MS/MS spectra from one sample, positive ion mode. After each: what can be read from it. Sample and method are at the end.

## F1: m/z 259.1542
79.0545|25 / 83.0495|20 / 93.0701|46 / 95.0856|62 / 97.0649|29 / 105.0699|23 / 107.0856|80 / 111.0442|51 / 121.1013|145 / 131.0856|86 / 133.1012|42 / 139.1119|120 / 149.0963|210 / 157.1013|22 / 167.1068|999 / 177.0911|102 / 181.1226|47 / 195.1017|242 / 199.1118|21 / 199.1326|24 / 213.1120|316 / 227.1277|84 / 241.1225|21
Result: [M+H]+ of C13H22O5; a weak lead is dimethyl 4-oxoundecanedioate, COC(=O)CCCCCCC(=O)CCC(=O)OC or something close to it. Confidence 0.51. tR 501 s.
Annotated peaks: m/z 93.0701 C7H9+ | m/z 95.0856 C7H11+ | m/z 107.0856 C8H11+ | m/z 111.0442 C6H7O2+ | m/z 121.1013 C9H13+ | m/z 131.0856 C10H11+ | m/z 133.1012 C10H13+ | m/z 139.1119 C9H15O+ | m/z 149.0963 C10H13O+ | m/z 167.1068 C10H15O2+ (loss of C3H8O3) | m/z 177.0911 C11H13O2+ (loss of C2H10O3) | m/z 181.1226 C11H17O2+ (loss of C2H6O3) | m/z 195.1017 C11H15O3+ (loss of C2H8O2) | m/z 213.1120 C11H17O4+ (loss of C2H6O) | m/z 227.1277 C12H19O4+ (loss of CH4O)
Possible structures for C13H22O5 [M+H]+ (probability): dimethyl 4-oxoundecanedioate, COC(=O)CCCCCCC(=O)CCC(=O)OC (14%) | something else (86%)

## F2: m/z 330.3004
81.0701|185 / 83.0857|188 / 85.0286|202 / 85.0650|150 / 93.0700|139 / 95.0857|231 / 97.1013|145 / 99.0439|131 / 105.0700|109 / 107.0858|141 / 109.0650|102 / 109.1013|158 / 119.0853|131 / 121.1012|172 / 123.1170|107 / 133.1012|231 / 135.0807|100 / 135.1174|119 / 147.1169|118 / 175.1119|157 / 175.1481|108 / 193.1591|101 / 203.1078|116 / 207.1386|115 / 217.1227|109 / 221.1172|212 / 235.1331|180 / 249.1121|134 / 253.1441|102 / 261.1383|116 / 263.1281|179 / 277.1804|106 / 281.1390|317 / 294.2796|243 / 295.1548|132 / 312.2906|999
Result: Best ion formula, uncertain: C19H40NO3+. Confidence 0.83. tR 504 s.
Annotated peaks: m/z 81.0701 C6H9+ | m/z 83.0857 C6H11+ | m/z 85.0286 C4H5O2+ | m/z 85.0650 C5H9O+ | m/z 93.0700 C7H9+ | m/z 95.0857 C7H11+ | m/z 97.1013 C7H13+ | m/z 99.0439 C5H7O2+ | m/z 105.0700 C8H9+ | m/z 107.0858 C8H11+ | m/z 109.0650 C7H9O+ | m/z 109.1013 C8H13+ | m/z 119.0853 C9H11+ | m/z 121.1012 C9H13+ | m/z 123.1170 C9H15+ | m/z 133.1012 C10H13+ | m/z 135.0807 C9H11O+ | m/z 135.1174 C10H15+ | m/z 147.1169 C11H15+ | m/z 175.1481 C13H19+ | m/z 294.2796 C19H36NO+ (loss of 2 H2O) | m/z 312.2906 C19H38NO2+ (loss of H2O)

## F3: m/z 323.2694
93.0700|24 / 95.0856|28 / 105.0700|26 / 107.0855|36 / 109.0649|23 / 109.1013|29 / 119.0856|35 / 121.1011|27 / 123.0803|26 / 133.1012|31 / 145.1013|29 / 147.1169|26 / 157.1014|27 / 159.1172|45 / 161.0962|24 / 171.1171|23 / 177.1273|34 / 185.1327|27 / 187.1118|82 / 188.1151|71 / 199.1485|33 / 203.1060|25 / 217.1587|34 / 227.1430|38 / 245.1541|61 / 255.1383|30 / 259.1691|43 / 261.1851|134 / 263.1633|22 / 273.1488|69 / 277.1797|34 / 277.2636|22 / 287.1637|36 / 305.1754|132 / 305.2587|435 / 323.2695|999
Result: Best ion formula, uncertain: C19H35N2O2+. tR 504 s.

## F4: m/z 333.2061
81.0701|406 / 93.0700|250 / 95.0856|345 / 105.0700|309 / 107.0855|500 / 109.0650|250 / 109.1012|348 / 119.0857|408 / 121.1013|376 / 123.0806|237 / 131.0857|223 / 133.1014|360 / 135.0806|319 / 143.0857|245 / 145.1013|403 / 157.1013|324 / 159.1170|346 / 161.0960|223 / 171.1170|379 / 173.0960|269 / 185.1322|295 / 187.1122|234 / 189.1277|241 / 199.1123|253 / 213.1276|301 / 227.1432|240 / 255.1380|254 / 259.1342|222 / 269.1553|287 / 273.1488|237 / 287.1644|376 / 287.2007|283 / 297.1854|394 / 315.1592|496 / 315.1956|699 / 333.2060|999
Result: C20H29O4+; most likely C20H28O4 as [M+H]+. No structure assigned. Confidence 0.88. tR 516 s.
Annotated peaks: m/z 81.0701 C6H9+ | m/z 93.0700 C7H9+ | m/z 95.0856 C7H11+ | m/z 105.0700 C8H9+ | m/z 107.0855 C8H11+ | m/z 109.0650 C7H9O+ | m/z 109.1012 C8H13+ | m/z 119.0857 C9H11+ | m/z 121.1013 C9H13+ | m/z 123.0806 C8H11O+ | m/z 131.0857 C10H11+ | m/z 133.1014 C10H13+ | m/z 135.0806 C9H11O+ | m/z 143.0857 C11H11+ | m/z 145.1013 C11H13+ | m/z 157.1013 C12H13+ | m/z 159.1170 C12H15+ | m/z 161.0960 C11H13O+ | m/z 171.1170 C13H15+ | m/z 173.0960 C12H13O+ | m/z 185.1322 C14H17+ | m/z 187.1122 C13H15O+ | m/z 189.1277 C13H17O+ | m/z 199.1123 C14H15O+ | m/z 213.1276 C15H17O+ | m/z 227.1432 C16H19O+ | m/z 255.1380 C17H19O2+ (loss of C3H10O2) | m/z 273.1488 C17H21O3+ (loss of C3H8O) | m/z 287.1644 C18H23O3+ (loss of C2H6O) | m/z 287.2007 C19H27O2+ (loss of CH2O2) | m/z 297.1854 C20H25O2+ (loss of 2 H2O) | m/z 315.1956 C20H27O3+ (loss of H2O) | m/z 333.2060 precursor

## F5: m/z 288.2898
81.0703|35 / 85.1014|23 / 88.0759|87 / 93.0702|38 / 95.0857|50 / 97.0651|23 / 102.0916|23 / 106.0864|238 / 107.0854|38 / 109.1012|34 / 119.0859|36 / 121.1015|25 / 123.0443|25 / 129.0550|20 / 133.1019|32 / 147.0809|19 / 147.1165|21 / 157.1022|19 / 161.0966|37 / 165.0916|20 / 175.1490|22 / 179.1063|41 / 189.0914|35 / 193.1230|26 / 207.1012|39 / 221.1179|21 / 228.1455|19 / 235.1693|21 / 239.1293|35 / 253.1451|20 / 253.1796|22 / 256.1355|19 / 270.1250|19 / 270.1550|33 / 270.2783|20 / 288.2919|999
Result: Tentative formulas, best first: C17H38NO2+ (63% of fragment height). The first would be C17H37NO2 as [M+H]+. Assuming C17H38NO2+: peaks explained: 121.1015 C9H13+, 109.1012 C8H13+, 107.0854 C8H11+, 106.0864 C4H12NO2+, 102.0916 C5H12NO+, 97.0651 C6H9O+, 95.0857 C7H11+, 93.0702 C7H9+, 88.0759 C4H10NO+, 85.1014 C6H13+, 81.0703 C6H9+. tR 522 s.

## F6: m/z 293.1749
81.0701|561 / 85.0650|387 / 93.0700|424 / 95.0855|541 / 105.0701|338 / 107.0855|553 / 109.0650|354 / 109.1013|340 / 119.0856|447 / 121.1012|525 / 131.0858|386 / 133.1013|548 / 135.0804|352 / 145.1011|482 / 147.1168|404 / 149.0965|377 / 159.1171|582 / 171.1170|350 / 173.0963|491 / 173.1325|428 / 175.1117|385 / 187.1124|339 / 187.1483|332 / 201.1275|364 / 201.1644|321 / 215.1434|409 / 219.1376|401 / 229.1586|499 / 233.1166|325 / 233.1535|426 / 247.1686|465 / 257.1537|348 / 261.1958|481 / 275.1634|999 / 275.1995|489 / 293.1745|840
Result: Ion formula C17H25O4+; adduct and structure open. Confidence 1.00. tR 523 s.
Annotated peaks: m/z 81.0701 C6H9+ | m/z 85.0650 C5H9O+ | m/z 93.0700 C7H9+ | m/z 95.0855 C7H11+ | m/z 105.0701 C8H9+ | m/z 107.0855 C8H11+ | m/z 109.0650 C7H9O+ | m/z 109.1013 C8H13+ | m/z 119.0856 C9H11+ | m/z 121.1012 C9H13+ | m/z 131.0858 C10H11+ | m/z 133.1013 C10H13+ | m/z 135.0804 C9H11O+ | m/z 145.1011 C11H13+ | m/z 147.1168 C11H15+ | m/z 149.0965 C10H13O+ | m/z 159.1171 C12H15+ | m/z 171.1170 C13H15+ | m/z 173.0963 C12H13O+ | m/z 173.1325 C13H17+ | m/z 175.1117 C12H15O+ | m/z 187.1124 C13H15O+ | m/z 187.1483 C14H19+ | m/z 201.1275 C14H17O+ (loss of C3H8O3) | m/z 201.1644 C15H21+ (loss of C2H4O4) | m/z 215.1434 C15H19O+ (loss of C2H6O3) | m/z 219.1376 C14H19O2+ (loss of C3H6O2) | m/z 229.1586 C16H21O+ (loss of CH2O2 + H2O) | m/z 233.1166 C14H17O3+ (loss of C3H8O) | m/z 233.1535 C15H21O2+ (loss of C2H4O2) | m/z 247.1686 C16H23O2+ (loss of CH2O2) | m/z 257.1537 C17H21O2+ (loss of 2 H2O) | m/z 293.1745 precursor

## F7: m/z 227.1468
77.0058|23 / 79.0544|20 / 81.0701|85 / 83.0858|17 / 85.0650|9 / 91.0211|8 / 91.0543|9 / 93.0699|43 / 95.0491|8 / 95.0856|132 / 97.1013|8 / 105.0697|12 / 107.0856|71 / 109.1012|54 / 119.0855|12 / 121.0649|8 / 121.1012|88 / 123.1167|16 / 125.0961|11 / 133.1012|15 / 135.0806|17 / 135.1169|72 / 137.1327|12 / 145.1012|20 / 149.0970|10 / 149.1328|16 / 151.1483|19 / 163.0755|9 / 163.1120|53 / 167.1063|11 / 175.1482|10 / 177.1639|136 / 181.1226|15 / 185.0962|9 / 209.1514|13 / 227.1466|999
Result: C13H23OS+; most likely C13H22OS as [M+H]+. No structure assigned. Confidence 0.86. tR 525 s.
Annotated peaks: m/z 77.0058 C2H5OS+ | m/z 79.0544 C6H7+ | m/z 81.0701 C6H9+ | m/z 83.0858 C6H11+ | m/z 85.0650 C5H9O+ | m/z 91.0211 C3H7OS+ | m/z 91.0543 C7H7+ | m/z 93.0699 C7H9+ | m/z 95.0491 C6H7O+ | m/z 95.0856 C7H11+ | m/z 97.1013 C7H13+ | m/z 105.0697 C8H9+ | m/z 107.0856 C8H11+ | m/z 109.1012 C8H13+ | m/z 119.0855 C9H11+ | m/z 121.0649 C8H9O+ | m/z 121.1012 C9H13+ | m/z 123.1167 C9H15+ | m/z 125.0961 C8H13O+ | m/z 133.1012 C10H13+ (loss of C3H10OS) | m/z 135.0806 C9H11O+ (loss of C4H12S) | m/z 135.1169 C10H15+ (loss of C3H8OS) | m/z 137.1327 C10H17+ (loss of C3H6OS) | m/z 145.1012 C11H13+ (loss of C2H10OS) | m/z 149.0970 C10H13O+ (loss of C3H10S) | m/z 149.1328 C11H17+ (loss of C2H6OS) | m/z 151.1483 C11H19+ (loss of C2H4OS) | m/z 163.1120 C11H15O+ (loss of C2H8S) | m/z 175.1482 C13H19+ (loss of H4OS) | m/z 177.1639 C13H21+ (loss of H2OS) | m/z 227.1466 precursor

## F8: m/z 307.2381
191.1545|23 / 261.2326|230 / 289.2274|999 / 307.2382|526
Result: C18H31N2O2+; most likely C18H30N2O2 as [M+H]+. No structure assigned. Confidence 0.80. tR 526 s.
Annotated peaks: m/z 261.2326 C17H29N2+ (loss of CH2O2) | m/z 289.2274 C18H29N2O+ (loss of H2O) | m/z 307.2382 precursor

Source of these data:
Source given for the study: environmental samples
Mass spectrometer: Q Exactive
Study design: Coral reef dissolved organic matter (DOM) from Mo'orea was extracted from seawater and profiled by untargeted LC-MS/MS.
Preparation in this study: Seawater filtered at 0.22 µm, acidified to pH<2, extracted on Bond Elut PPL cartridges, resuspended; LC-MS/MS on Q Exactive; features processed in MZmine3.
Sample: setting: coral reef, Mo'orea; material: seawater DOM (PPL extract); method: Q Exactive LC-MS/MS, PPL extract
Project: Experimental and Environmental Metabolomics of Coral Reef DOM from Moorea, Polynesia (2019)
